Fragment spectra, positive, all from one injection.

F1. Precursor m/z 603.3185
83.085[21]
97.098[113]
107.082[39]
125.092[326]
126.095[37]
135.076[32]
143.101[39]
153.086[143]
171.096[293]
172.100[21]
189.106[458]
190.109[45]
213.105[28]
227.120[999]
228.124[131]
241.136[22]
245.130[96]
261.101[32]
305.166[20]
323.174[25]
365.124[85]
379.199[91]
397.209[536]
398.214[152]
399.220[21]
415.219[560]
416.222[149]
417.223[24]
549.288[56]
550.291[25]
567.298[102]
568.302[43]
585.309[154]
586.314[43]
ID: Mass differences fit H2O to 585.309, 2 H2O to 567.298. No formula scored well. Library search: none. Observed at 5.8 min.

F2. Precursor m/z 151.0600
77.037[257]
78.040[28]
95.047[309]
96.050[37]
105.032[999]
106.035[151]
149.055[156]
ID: C6H7N4O+; most likely C6H6N4O as [M+H]+. No structure assigned. This scan alone may not settle the call. Observed at 6.0 min.

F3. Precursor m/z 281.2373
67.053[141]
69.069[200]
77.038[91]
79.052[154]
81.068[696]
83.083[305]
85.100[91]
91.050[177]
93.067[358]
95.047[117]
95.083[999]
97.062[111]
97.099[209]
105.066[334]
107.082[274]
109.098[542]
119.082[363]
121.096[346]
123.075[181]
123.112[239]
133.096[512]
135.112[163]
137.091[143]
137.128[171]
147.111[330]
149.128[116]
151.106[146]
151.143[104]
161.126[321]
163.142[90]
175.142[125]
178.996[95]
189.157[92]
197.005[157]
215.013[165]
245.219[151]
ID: Mass differences fit 2 H2O to 245.219. Low-mass fragments fit 69.069 C5H9+. No formula scored well. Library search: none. Observed at 6.1 min.

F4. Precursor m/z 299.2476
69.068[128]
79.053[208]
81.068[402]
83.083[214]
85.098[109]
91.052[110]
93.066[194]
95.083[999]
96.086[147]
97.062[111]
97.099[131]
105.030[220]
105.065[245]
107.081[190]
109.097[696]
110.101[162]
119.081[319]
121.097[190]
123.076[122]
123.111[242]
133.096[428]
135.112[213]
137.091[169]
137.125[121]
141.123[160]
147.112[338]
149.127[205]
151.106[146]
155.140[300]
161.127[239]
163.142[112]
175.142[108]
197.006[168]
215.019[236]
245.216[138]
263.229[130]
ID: Mass differences fit 2 H2O to 263.229, 3 H2O to 245.216. Low-mass fragments fit 69.068 C5H9+. No formula scored well. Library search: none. Observed at 6.1 min.

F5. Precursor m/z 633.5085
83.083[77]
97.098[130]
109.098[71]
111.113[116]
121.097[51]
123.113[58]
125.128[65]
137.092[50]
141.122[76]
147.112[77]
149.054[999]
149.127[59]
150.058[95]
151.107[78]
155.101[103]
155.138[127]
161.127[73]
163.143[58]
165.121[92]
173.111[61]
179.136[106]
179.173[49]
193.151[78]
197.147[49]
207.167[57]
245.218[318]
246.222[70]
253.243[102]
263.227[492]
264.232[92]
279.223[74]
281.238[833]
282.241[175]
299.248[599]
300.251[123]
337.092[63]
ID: Low-mass fragments fit 163.143 C7H19N2O2+, 151.107 C5H15N2O3+, 149.127 C6H17N2O2+. No formula scored well. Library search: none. Observed at 6.1 min.

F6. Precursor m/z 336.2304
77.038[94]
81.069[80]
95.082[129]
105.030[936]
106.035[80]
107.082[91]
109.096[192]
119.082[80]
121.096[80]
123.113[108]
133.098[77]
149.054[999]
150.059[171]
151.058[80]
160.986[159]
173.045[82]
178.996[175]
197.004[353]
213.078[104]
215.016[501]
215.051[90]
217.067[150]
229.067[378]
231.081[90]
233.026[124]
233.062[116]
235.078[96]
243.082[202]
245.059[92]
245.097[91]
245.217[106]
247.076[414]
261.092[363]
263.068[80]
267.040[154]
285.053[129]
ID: Low-mass fragments fit 121.096 C4H13N2O2+. No formula scored well. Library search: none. Observed at 6.2 min.

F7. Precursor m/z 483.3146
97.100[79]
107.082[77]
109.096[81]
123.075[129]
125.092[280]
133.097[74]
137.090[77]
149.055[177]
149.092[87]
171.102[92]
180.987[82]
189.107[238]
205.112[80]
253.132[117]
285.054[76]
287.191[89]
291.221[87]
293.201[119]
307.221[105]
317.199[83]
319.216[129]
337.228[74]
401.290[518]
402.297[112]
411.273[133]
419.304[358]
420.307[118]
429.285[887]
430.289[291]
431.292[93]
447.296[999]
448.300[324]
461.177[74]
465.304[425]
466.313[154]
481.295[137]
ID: Mass differences fit H2O to 465.304, 2 H2O to 447.296, 3 H2O to 429.285. Low-mass fragments fit 97.100 C7H13+. No formula scored well. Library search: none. Observed at 6.3 min.

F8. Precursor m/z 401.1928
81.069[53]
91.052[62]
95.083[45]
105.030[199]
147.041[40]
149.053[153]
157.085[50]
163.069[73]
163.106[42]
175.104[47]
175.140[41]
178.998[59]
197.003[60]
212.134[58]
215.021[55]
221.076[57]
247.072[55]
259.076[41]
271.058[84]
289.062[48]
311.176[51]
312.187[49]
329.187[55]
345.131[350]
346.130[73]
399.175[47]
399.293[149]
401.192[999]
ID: Mass differences fit C4H8 to 345.131. Low-mass fragments fit 163.106 C6H15N2O3+. No formula scored well. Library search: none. Observed at 6.4 min.

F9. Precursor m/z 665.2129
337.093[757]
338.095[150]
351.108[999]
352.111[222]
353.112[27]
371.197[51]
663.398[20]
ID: Formula candidates: C28H43O14P2+ (score 0.29, explains 97%). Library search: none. Observed at 6.4 min.

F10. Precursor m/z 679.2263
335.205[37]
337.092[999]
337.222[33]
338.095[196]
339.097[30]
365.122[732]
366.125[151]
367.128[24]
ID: Formula candidates: C32H39O16+ (score 0.39, explains 100%). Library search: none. Observed at 6.6 min.

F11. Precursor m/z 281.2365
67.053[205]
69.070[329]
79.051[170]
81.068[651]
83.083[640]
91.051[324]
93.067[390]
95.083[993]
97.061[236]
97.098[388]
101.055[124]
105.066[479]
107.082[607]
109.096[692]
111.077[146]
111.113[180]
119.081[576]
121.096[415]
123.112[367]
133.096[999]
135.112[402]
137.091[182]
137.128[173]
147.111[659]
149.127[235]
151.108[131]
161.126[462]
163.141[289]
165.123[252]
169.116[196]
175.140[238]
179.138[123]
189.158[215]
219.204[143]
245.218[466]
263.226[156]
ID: Mass differences fit H2O to 263.226, 2 H2O to 245.218. Low-mass fragments fit 69.070 C5H9+. No formula scored well. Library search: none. Observed at 6.7 min.

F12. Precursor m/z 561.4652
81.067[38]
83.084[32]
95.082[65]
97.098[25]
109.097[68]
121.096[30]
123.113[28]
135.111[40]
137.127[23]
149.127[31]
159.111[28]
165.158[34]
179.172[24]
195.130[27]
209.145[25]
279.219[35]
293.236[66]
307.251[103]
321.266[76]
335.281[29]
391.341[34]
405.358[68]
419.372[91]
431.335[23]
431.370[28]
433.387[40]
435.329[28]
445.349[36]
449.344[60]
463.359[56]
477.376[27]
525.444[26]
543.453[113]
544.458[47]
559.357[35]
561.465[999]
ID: Mass differences fit H2O to 543.453, 2 H2O to 525.444. Low-mass fragments fit 135.111 C5H15N2O2+, 121.096 C4H13N2O2+. No formula scored well. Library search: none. Observed at 6.9 min.

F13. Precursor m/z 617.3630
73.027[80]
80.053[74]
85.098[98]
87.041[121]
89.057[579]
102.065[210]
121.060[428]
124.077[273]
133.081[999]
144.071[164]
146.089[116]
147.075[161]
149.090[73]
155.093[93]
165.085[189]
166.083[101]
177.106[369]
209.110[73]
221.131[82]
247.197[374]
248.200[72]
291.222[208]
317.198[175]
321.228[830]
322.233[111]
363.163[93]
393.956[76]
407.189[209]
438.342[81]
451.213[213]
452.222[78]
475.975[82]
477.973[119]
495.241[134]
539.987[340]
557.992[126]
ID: Low-mass fragments fit 147.075 C5H11N2O3+, 102.065 C3H8N3O+, 73.027 C3H5O2+. No formula scored well. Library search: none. Observed at 6.9 min.

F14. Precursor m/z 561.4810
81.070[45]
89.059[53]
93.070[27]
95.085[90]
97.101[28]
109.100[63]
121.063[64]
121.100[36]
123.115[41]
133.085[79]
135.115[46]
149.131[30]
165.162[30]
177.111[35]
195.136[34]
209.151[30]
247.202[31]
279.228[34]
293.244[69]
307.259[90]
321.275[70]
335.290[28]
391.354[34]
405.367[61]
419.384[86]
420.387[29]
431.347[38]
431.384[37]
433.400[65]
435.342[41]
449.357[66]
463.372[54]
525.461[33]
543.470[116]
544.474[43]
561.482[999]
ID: Mass differences fit H2O to 543.470, 2 H2O to 525.461. Low-mass fragments fit 97.101 C7H13+, 89.059 C4H9O2+. No formula scored well. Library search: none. Observed at 6.9 min.

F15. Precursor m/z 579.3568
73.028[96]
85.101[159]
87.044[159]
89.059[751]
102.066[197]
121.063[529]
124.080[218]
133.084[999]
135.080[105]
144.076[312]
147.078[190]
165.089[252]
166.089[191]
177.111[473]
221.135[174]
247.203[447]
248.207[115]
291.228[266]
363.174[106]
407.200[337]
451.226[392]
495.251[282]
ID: Low-mass fragments fit 89.059 C4H9O2+, 87.044 C4H7O2+, 85.101 C6H13+, 73.028 C3H5O2+. No formula scored well. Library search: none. Observed at 6.9 min.

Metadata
Organism or sample type: Homo sapiens
Instrument: maXis
Preparation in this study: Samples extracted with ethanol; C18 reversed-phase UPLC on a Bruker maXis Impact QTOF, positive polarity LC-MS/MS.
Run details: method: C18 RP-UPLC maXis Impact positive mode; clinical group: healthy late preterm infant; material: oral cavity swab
